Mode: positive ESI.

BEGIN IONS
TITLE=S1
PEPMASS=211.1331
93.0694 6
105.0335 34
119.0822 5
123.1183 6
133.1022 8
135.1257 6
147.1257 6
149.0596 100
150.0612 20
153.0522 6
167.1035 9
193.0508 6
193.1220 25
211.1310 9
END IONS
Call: C12H19O3+; most likely C12H18O3 as [M+H]+. No structure assigned. A better scan would help confirm this. (p = 0.90). Retention time: 4.5 min.
Peaks:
- 93.0694 C7H9+
- 105.0335 C7H5O+
- 123.1183 C9H15+ loss of C3H4O3
- 133.1022 C10H13+ loss of C2H6O3
- 149.0596 C9H9O2+ loss of C3H10O
- 193.1220 C12H17O2+ loss of H2O

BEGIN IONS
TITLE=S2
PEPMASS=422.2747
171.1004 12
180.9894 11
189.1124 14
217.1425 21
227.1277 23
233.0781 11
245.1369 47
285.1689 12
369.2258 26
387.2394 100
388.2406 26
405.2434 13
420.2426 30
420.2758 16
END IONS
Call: C21H38F2NO5+; most likely C21H34F2O5 as [M+NH4]+. No structure assigned. (p = 0.88). Retention time: 4.3 min.
Peaks:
- 171.1004 C10H13F2+
- 189.1124 C9H17O4+
- 245.1369 C13H19F2O2+
- 369.2258 C21H31F2O3+ loss of 2 H2O + NH3
- 387.2394 C21H33F2O4+ loss of H2O + NH3
Chance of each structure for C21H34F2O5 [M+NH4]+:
- cobiprostone, CCC(C)CC(F)(F)C1(O)CCC2C(CC(=O)C2CCCCCCC(=O)O)O1 (46%)
- not listed (54%)

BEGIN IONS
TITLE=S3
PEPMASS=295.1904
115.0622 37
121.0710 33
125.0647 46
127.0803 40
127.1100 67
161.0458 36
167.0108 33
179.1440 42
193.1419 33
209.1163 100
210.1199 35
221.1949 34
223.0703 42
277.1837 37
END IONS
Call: Tentative composition C17H27O4+. A better scan would help confirm this. Much of the strong signal is not assigned to this ion. Retention time: 3.9 min.

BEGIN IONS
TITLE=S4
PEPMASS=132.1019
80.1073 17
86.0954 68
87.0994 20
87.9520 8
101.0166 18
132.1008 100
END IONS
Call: Neutral losses: CH2O2 to 86.0954. Fragments with one fitting formula: 86.0954 C5H12N+. Possible markers: 86.0954 (leucine or isoleucine immonium). Tentative formulas, best first: C6H14NO2+ 0.13. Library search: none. Retention time: 5.0 min.

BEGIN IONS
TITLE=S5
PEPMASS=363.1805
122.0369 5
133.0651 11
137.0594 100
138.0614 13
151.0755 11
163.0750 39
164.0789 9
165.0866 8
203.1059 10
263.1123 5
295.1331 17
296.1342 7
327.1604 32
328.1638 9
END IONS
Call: Likely Secoisolariciresinol, COc1cc(CC(CO)C(CO)Cc2ccc(O)c(OC)c2)ccc1O (C20H26O6, [M+H]+). (p = 0.87). Retention time: 3.0 min.
Peaks:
- 133.0651 C9H9O+
- 137.0594 C8H9O2+ (piece *Cc1ccc(O)c(OC)c1)
- 151.0755 C9H11O2+
- 163.0750 C10H11O2+
- 295.1331 C19H19O3+ loss of CH8O3
- 327.1604 C20H23O4+ loss of 2 H2O
Chance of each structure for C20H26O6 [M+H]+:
- Secoisolariciresinol, COc1cc(CC(CO)C(CO)Cc2ccc(O)c(OC)c2)ccc1O (87%)
- not listed (13%)

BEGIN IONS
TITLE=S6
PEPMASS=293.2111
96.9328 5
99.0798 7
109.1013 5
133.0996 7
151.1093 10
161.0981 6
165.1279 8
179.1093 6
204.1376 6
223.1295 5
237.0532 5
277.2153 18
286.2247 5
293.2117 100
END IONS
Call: Tentative composition C18H29O3+. A better scan would help confirm this. Retention time: 5.7 min.

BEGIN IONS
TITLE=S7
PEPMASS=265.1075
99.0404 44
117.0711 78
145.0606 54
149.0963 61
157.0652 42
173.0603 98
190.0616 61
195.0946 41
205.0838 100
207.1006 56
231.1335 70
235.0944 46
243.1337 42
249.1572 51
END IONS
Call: Tentative composition C14H17O5+. A better scan would help confirm this. Much of the strong signal is not assigned to this ion. Retention time: 3.7 min.

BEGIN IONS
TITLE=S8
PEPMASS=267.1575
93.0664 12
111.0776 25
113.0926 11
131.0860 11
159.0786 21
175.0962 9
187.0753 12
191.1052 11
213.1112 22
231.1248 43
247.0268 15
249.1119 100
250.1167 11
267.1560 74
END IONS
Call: The ion is C13H24NaO4+. A better scan would help confirm this. Retention time: 2.7 min.

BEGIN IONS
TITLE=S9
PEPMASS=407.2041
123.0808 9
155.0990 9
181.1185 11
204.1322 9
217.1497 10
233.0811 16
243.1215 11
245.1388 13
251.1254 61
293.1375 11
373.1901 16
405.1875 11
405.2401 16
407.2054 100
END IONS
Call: Tentative formulas, best first: C21H28FN2O5+ 0.20. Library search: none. Retention time: 3.8 min.

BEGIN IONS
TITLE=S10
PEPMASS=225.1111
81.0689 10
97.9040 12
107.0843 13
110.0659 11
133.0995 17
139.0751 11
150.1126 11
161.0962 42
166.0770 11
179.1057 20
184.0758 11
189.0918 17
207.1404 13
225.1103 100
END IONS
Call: Tentative composition C10H18NaO4+. (p = 0.84). Retention time: 3.6 min.
Peaks:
- 161.0962 C9H14NaO+ loss of CH2O2 + H2O
- 179.1057 C9H16NaO2+ loss of CH2O2
- 225.1103 precursor
Chance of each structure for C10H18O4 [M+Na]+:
- Sebacic acid, O=C(O)CCCCCCCCC(=O)O (26%)
- COC(=O)CCCCCCCC(=O)O (13%)
- not listed (61%)

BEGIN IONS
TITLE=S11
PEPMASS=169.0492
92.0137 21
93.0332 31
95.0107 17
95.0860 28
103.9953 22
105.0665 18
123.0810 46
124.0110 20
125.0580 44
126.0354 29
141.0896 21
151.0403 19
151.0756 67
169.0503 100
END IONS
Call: Tentative composition C8H9O4+. A better scan would help confirm this. Much of the strong signal is not assigned to this ion. Retention time: 2.1 min.

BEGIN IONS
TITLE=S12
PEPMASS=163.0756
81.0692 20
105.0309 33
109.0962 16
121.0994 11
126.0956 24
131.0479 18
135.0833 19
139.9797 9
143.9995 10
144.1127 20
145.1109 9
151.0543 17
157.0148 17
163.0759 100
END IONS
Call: Tentative composition C10H11O2+. A better scan would help confirm this. Retention time: 2.7 min.

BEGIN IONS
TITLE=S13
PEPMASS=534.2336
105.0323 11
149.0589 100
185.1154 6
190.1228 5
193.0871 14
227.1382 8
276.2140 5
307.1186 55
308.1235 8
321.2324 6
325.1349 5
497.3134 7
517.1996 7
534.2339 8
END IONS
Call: Tentative composition C27H36NO10+. A better scan would help confirm this. Retention time: 5.9 min.

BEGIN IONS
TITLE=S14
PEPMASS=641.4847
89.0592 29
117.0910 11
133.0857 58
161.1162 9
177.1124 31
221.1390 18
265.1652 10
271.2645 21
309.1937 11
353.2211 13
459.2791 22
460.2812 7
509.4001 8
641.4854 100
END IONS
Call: Tentative composition C33H69O11+. (p = 0.58). Retention time: 6.8 min.
Peaks:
- 89.0592 C4H9O2+
- 117.0910 C6H13O2+
- 133.0857 C6H13O3+
- 177.1124 C8H17O4+
- 221.1390 C10H21O5+
- 265.1652 C12H25O6+
- 271.2645 C17H35O2+
- 309.1937 C14H29O7+
- 353.2211 C16H33O8+
- 459.2791 C20H43O11+
- 641.4854 precursor
Chance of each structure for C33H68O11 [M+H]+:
- C13-Alcohol-10-ethoxylate, CCCCCCCCCCCCCOCCOCCOCCOCCOCCOCCOCCOCCOCCOCCO (21%)
- not listed (79%)

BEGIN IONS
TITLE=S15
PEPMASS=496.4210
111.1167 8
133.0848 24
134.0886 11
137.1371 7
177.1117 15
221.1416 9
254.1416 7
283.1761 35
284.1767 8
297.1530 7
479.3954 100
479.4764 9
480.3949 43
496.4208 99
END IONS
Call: The ion is C26H58NO7+. A better scan would help confirm this. (p = 0.90). Retention time: 7.0 min.
Peaks:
- 111.1167 C8H15+
- 221.1416 C10H21O5+
- 283.1761 C12H27O7+
- 479.3954 C26H55O7+ loss of NH3
- 480.3949 C25H54NO7+ loss of CH4
- 496.4208 precursor

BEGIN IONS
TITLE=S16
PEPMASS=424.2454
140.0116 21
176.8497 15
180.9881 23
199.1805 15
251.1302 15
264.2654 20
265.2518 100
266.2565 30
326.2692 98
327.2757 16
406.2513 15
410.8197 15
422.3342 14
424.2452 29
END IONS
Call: Neutral losses: H3PO4 to 326.2692. No formula scored well. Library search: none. Retention time: 5.9 min.

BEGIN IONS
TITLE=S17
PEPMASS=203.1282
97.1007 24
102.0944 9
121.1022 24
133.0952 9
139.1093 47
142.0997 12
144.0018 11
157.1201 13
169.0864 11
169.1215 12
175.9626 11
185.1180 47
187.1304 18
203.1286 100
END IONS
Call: Tentative composition C10H19O4+. Retention time: 3.6 min.

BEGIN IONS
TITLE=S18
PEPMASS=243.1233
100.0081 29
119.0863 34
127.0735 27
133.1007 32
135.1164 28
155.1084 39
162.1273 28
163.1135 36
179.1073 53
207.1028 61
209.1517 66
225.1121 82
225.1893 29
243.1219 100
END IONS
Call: Neutral losses: H2O to 225.1121, 2 H2O to 207.1028, CH2O2 + H2O to 179.1073. No formula scored well. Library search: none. Retention time: 3.6 min.

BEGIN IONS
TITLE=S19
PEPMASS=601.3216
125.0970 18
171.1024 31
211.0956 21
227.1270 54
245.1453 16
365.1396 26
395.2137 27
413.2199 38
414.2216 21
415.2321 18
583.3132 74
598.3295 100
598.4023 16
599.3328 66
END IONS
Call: Neutral losses: H2O to 583.3132. No formula scored well. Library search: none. Retention time: 5.2 min.

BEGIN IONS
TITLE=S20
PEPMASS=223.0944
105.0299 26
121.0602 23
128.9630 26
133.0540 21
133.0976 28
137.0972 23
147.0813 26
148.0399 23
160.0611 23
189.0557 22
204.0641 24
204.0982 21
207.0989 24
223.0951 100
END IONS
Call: Tentative composition C10H16NaO4+. This ion alone may not settle the call. Retention time: 1.9 min.

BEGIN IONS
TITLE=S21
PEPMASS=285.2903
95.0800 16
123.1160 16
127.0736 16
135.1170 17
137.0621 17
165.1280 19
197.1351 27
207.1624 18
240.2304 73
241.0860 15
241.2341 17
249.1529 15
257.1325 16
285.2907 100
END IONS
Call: Tentative composition C17H37N2O+. A better scan would help confirm this. Much of the strong signal is not assigned to this ion. Retention time: 4.8 min.

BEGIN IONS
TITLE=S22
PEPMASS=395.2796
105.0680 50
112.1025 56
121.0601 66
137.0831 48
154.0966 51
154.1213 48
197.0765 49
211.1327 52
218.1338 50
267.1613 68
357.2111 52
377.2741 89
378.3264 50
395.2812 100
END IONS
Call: Tentative composition C23H39O5+. A better scan would help confirm this. Much of the strong signal is not assigned to this ion. Retention time: 4.6 min.

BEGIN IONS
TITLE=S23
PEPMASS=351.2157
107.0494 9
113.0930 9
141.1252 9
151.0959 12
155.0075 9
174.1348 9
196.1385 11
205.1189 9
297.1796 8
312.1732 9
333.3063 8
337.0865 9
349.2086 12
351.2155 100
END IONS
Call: Tentative composition C18H32NaO5+. This ion alone may not settle the call. Retention time: 4.5 min.

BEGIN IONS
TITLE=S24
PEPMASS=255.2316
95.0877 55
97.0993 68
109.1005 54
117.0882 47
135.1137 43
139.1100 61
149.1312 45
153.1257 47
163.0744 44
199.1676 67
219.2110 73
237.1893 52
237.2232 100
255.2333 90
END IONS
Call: Tentative composition C16H31O2+. Retention time: 5.9 min.

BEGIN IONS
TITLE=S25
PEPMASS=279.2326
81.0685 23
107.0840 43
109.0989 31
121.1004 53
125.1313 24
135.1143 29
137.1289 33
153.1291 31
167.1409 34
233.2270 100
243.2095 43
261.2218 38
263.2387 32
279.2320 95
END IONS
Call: The ion is C18H31O2+. Retention time: 6.6 min.

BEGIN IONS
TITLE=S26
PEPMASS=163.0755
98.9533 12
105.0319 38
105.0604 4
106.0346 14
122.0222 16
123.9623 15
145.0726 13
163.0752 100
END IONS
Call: The ion is C10H11O2+. A better scan would help confirm this. Retention time: 5.3 min.

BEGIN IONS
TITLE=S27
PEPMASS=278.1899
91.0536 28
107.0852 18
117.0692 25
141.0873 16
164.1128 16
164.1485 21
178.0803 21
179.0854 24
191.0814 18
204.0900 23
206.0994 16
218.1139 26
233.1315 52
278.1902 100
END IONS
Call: Tentative composition C20H24N+. A better scan would help confirm this. Much of the strong signal is not assigned to this ion. Retention time: 4.8 min.

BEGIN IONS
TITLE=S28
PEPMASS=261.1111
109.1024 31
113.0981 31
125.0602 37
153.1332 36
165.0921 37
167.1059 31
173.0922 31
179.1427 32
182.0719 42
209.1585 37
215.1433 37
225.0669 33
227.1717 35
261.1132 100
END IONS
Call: Tentative composition C13H18NaO4+. This ion alone may not settle the call. Much of the strong signal is not assigned to this ion. Retention time: 3.9 min.

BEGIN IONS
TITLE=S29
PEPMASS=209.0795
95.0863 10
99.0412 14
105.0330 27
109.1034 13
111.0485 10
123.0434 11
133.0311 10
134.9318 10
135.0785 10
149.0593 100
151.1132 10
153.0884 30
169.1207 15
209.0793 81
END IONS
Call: Tentative composition C9H14NaO4+. (p = 0.80). Retention time: 2.4 min.
Peaks:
- 95.0863 C7H11+
- 99.0412 C3H8NaO2+
- 123.0434 C5H8NaO2+ loss of C4H6O2
- 135.0785 C7H12NaO+ loss of C2H2O3
- 149.0593 C7H10NaO2+ loss of C2H4O2
- 153.0884 C7H14NaO2+ loss of C2O2
- 209.0793 precursor

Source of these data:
Sample origin: Homo sapiens
Mass spectrometer: maXis
Preparation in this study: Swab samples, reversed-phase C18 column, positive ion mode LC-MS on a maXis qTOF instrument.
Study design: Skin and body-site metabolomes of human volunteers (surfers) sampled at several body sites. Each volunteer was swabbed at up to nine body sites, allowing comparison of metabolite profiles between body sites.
Sample: material: skin swab, chest; method: C18 column, positive mode, maXis
Data set: Surferbiome Morocco
MassIVE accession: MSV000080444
